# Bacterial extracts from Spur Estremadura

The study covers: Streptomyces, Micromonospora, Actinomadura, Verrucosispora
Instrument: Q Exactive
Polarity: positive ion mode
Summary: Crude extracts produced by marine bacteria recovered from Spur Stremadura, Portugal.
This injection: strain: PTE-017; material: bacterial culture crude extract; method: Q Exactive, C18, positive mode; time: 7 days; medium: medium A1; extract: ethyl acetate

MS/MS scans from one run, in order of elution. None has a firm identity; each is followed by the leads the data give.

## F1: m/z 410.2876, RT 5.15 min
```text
148.0967[1000] "C6H14NO3+"
392.2792[412] "C23H38NO4+"
161.0959[404] "C11H13O+"
175.1116[323] "C12H15O+"
245.1897[275] "C17H25O+"
88.0762[232] "C4H10NO+"
87.0445[217] "C4H7O2+"
189.1272[217] "C13H17O+"
410.2899[163] "C23H40NO5+ precursor"
147.0804[113] "C10H11O+"
```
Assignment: C23H40NO5+; most likely C23H39NO5 as [M+H]+. No structure assigned.

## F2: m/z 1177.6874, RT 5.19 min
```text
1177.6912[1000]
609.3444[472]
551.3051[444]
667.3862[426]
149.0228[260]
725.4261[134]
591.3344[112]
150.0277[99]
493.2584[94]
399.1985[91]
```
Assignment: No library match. No formula scored well.

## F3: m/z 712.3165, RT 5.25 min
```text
149.0232[1000] "C8H5O3+"
89.0602[826] "C4H9O2+"
193.0494[395] "C10H9O4+"
473.1439[365]
133.0859[306] "C6H13O3+"
281.1016[241] "C14H17O6+"
325.1277[201] "C16H21O7+"
237.0754[200] "C12H13O5+"
177.1120[191] "C8H17O4+"
561.1967[89]
```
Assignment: C34H50NO15+; most likely C34H46O15 as [M+NH4]+. No structure assigned.
